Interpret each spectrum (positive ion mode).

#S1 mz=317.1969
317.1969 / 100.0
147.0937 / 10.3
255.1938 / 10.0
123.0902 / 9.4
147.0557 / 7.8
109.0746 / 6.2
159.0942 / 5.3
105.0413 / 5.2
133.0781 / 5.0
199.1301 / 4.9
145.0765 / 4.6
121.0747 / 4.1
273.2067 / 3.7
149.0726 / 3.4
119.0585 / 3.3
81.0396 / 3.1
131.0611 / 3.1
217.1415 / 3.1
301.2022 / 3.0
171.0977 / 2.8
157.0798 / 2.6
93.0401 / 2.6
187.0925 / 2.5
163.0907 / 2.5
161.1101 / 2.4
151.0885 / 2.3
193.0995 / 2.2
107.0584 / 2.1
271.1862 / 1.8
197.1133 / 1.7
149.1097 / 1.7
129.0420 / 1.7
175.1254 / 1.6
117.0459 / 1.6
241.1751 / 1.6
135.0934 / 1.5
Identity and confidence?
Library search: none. No formula scored well. Precursor loses CO2 to 273.2067. Low-mass fragments fit 145.0765 C9H9N2+. Retention time: 5.2 min.

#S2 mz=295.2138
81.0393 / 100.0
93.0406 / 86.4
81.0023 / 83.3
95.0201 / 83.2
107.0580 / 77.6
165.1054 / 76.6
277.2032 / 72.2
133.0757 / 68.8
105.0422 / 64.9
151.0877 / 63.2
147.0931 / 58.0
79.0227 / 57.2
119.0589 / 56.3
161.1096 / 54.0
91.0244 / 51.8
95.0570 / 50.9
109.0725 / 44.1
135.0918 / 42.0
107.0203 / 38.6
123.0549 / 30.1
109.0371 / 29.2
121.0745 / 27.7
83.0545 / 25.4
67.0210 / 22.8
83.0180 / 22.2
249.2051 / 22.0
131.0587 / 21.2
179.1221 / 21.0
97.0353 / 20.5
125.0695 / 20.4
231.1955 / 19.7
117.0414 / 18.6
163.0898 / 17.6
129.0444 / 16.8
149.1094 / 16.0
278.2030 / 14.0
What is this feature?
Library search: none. No formula scored well. Precursor loses H2O to 277.2032. Low-mass fragments fit 135.0918 C8H11N2+, 133.0757 C8H9N2+. Retention time: 5.2 min.

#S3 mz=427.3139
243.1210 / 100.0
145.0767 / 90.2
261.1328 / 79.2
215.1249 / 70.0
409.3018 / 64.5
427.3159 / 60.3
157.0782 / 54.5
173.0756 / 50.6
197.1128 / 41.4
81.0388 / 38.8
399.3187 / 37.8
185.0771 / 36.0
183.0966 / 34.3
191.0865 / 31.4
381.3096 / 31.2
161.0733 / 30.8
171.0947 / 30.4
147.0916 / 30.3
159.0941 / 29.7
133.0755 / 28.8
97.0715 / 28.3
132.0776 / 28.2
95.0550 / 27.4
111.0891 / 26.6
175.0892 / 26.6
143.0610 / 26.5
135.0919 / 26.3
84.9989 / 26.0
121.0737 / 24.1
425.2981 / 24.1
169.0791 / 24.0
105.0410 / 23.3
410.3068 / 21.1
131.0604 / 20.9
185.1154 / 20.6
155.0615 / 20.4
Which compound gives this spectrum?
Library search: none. No formula scored well. Precursor loses H2O to 409.3018, CO to 399.3187. Low-mass fragments fit 147.0916 C9H11N2+, 135.0919 C8H11N2+, 133.0755 C8H9N2+, 131.0604 C8H7N2+. Retention time: 5.4 min.

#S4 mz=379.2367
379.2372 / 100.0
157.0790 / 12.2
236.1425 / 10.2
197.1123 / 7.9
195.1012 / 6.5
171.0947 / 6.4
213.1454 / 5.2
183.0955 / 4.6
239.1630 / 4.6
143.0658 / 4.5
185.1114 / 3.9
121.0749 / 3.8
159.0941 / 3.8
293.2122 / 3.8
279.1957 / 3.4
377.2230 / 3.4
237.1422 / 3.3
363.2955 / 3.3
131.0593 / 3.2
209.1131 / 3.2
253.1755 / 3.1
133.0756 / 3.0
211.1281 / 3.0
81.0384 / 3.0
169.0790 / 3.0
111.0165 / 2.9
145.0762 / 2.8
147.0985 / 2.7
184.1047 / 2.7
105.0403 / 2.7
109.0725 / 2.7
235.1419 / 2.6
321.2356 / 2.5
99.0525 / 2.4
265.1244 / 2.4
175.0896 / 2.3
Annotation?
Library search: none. No formula scored well. Low-mass fragments fit 145.0762 C9H9N2+, 133.0756 C8H9N2+. Retention time: 5.5 min.

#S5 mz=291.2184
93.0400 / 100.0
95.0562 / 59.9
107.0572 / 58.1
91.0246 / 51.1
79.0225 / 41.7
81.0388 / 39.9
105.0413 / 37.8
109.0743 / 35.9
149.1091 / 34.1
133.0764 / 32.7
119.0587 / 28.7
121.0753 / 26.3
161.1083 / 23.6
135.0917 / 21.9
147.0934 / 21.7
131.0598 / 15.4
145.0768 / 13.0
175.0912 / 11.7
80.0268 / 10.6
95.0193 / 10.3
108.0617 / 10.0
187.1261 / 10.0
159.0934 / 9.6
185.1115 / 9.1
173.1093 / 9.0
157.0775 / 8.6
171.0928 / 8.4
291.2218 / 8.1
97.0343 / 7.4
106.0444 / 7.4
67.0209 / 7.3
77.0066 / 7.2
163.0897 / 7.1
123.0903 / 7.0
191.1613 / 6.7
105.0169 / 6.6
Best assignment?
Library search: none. No formula scored well. Low-mass fragments fit 135.0917 C8H11N2+, 133.0764 C8H9N2+, 131.0598 C8H7N2+, 121.0753 C7H9N2+. Retention time: 5.5 min.

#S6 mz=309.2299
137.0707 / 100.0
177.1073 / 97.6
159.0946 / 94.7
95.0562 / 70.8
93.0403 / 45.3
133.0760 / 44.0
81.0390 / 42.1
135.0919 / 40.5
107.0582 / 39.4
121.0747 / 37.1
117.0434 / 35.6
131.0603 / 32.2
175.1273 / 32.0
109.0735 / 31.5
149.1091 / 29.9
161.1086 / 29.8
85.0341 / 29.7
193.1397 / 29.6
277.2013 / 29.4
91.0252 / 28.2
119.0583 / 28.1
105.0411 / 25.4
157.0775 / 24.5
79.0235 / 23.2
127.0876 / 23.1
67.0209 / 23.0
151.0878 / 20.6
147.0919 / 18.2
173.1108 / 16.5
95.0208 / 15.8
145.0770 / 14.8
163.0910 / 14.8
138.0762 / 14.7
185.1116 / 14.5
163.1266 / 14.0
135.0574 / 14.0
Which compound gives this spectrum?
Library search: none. No formula scored well. Low-mass fragments fit 147.0919 C9H11N2+, 135.0919 C8H11N2+, 133.0760 C8H9N2+, 131.0603 C8H7N2+. Retention time: 5.5 min.

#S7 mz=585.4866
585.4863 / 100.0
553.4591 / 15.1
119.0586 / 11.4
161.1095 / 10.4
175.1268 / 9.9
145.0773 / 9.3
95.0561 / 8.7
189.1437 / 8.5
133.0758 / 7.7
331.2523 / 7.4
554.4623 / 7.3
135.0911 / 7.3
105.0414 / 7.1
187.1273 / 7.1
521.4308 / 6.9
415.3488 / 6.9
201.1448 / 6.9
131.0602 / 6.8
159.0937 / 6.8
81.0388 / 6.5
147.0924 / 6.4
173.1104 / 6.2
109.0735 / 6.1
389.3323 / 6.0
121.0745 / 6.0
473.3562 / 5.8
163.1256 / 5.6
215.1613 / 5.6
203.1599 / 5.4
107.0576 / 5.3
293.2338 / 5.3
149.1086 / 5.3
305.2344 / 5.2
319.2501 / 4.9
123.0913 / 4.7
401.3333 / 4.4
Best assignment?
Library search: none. No formula scored well. Precursor loses CH4O to 553.4591. Low-mass fragments fit 135.0911 C8H11N2+, 133.0758 C8H9N2+, 131.0602 C8H7N2+, 123.0913 C7H11N2+. Retention time: 5.7 min.

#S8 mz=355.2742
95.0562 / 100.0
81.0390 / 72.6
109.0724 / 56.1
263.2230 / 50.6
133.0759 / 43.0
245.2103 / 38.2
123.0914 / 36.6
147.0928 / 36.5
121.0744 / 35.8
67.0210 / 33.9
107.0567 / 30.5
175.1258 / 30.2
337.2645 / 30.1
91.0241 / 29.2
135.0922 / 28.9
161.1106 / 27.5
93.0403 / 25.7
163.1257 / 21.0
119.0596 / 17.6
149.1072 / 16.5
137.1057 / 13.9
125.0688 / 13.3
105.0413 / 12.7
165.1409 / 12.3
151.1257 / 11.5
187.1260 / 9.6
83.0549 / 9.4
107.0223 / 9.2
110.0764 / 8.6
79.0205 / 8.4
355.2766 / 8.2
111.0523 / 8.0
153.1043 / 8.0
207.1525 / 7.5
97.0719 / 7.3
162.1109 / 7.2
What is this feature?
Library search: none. No formula scored well. Low-mass fragments fit 149.1072 C9H13N2+, 133.0759 C8H9N2+, 123.0914 C7H11N2+, 119.0596 C7H7N2+. Retention time: 5.7 min.

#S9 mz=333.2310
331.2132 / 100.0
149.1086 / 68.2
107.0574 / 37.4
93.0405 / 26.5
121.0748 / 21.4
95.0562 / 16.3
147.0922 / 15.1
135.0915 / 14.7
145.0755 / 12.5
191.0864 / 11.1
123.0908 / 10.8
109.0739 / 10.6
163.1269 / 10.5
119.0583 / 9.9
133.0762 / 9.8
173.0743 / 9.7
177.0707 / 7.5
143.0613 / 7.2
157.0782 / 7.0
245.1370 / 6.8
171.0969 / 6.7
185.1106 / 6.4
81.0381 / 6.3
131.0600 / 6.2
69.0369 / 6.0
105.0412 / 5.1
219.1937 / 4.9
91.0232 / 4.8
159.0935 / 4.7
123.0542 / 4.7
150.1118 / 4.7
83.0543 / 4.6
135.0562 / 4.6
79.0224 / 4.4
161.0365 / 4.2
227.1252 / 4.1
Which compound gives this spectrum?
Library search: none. No formula scored well. Low-mass fragments fit 145.0755 C9H9N2+, 135.0915 C8H11N2+, 133.0762 C8H9N2+, 131.0600 C8H7N2+, 123.0908 C7H11N2+. Retention time: 5.7 min.

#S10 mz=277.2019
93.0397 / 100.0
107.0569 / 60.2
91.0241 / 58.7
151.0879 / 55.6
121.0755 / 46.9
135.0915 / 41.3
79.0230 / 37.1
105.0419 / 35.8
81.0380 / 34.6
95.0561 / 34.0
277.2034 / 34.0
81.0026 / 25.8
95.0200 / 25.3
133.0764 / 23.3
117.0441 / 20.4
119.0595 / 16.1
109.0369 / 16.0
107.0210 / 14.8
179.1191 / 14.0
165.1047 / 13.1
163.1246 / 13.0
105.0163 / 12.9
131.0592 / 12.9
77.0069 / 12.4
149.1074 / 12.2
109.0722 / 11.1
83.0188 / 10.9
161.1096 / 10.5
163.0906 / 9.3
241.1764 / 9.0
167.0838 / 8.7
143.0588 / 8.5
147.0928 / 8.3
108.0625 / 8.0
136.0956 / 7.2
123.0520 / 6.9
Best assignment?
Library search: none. No formula scored well. Low-mass fragments fit 149.1074 C9H13N2+, 135.0915 C8H11N2+, 133.0764 C8H9N2+, 121.0755 C7H9N2+, 119.0595 C7H7N2+, 117.0441 C7H5N2+. Retention time: 5.8 min.

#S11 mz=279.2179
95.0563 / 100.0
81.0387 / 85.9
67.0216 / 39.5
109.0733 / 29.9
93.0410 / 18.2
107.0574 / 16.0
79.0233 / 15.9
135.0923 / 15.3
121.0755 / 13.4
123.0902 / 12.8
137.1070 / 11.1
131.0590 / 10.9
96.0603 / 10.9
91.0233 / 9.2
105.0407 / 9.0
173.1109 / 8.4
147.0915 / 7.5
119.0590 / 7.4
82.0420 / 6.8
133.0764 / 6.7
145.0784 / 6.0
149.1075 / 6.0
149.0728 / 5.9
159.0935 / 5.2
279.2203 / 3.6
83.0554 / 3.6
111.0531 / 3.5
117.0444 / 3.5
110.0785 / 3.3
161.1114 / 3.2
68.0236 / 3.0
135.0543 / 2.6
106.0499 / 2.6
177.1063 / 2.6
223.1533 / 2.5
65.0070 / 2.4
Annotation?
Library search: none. No formula scored well. Low-mass fragments fit 149.1075 C9H13N2+, 147.0915 C9H11N2+, 137.1070 C8H13N2+, 133.0764 C8H9N2+, 121.0755 C7H9N2+. Retention time: 5.9 min.

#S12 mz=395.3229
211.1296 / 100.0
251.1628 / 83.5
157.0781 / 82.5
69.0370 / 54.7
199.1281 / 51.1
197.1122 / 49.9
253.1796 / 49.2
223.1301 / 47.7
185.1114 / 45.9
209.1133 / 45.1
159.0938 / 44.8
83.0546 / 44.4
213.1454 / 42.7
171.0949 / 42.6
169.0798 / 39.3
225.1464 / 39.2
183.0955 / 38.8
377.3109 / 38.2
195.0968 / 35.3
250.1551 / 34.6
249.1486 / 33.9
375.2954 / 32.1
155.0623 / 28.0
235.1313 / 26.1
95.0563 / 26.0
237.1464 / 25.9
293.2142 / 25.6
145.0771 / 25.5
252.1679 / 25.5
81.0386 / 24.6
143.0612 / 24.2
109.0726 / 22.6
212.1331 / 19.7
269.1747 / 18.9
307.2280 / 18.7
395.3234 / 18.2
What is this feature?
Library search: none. No formula scored well. Precursor loses H2O to 377.3109. Retention time: 5.9 min.

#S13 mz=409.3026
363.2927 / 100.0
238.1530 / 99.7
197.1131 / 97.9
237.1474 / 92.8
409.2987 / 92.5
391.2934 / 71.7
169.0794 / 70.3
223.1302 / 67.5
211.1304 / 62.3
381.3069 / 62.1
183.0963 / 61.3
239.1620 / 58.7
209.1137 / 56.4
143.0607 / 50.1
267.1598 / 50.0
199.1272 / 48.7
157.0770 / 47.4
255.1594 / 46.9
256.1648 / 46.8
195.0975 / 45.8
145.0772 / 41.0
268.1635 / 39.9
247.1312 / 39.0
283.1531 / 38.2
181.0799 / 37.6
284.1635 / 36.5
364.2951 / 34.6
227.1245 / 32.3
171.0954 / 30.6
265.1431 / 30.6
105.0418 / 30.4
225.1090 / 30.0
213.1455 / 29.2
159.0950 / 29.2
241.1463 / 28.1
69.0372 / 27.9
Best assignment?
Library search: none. No formula scored well. Precursor loses CO to 381.3069. Low-mass fragments fit 143.0607 C9H7N2+. Retention time: 5.9 min.

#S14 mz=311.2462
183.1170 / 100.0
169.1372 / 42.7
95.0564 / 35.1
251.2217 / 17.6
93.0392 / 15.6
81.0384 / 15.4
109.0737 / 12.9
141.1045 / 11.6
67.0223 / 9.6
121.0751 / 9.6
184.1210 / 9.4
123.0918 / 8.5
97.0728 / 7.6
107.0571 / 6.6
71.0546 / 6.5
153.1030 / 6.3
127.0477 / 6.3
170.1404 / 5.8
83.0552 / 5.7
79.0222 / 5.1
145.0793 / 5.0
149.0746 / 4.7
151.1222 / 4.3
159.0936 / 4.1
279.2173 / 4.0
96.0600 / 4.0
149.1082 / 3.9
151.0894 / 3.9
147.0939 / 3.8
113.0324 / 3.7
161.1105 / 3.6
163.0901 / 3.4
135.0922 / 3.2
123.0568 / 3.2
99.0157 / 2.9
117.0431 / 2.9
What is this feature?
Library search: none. No formula scored well. Low-mass fragments fit 153.1030 C8H13N2O+, 123.0918 C7H11N2+. Retention time: 6.0 min.

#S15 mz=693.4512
595.4722 / 100.0 = C39H63O4+ (H3PO4 lost)
693.4520 / 96.3 = C39H66O8P+ (precursor)
596.4743 / 36.9
691.4729 / 20.3
539.4448 / 13.2
593.4561 / 12.1 = C39H61O4+ (H5O4P lost)
521.4312 / 11.7
597.4835 / 11.1
522.4320 / 10.4
613.4853 / 9.6 = C39H65O5+ (HPO3 lost)
309.1559 / 9.0
333.2280 / 8.3
295.1390 / 7.8
540.4495 / 7.5
291.1434 / 7.2
690.4575 / 7.0
411.3128 / 6.5 = C24H43O5+
675.4383 / 6.2 = C39H64O7P+ (H2O lost)
614.4936 / 5.6
503.4315 / 4.9
191.0843 / 4.9
277.1258 / 4.7
133.0752 / 4.6
163.0894 / 4.6
217.1777 / 4.4
187.1324 / 4.4 = C10H19O3+
577.4599 / 4.3
145.0762 / 4.2
325.2376 / 4.2 = C19H33O4+
337.1917 / 4.2 = C19H30O3P+
349.2320 / 4.2
395.3211 / 3.9
337.2707 / 3.8
154.9845 / 3.7
335.2122 / 3.7
95.0546 / 3.7
Annotation?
Tentative composition C39H66O8P+. This scan alone may not settle the call. Retention time: 6.0 min.

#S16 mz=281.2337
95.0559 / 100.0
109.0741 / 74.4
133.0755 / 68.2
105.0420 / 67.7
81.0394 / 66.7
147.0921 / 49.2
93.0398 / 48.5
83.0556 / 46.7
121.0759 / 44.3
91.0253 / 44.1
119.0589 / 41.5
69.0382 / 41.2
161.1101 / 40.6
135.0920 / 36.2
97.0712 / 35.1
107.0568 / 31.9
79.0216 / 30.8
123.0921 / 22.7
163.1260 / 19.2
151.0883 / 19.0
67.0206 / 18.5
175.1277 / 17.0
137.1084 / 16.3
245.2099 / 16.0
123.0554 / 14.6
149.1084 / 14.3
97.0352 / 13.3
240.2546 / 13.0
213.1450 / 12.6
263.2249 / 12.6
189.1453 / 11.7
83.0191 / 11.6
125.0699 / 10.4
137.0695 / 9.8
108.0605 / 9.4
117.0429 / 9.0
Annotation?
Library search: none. No formula scored well. Low-mass fragments fit 135.0920 C8H11N2+, 123.0921 C7H11N2+, 123.0554 C6H7N2O+, 121.0759 C7H9N2+. Retention time: 6.0 min.

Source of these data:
Study organism: Several mushrooms species
Mass spectrometer: impact HD
Study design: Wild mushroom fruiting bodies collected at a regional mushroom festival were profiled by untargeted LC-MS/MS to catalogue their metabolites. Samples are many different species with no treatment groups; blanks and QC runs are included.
Run details: extract: methanol; material: mushroom fruiting body tissue; setting: wild collected, mushroom festival, rural
Title: Mount Pisgah Mushrooms 2019 Samples
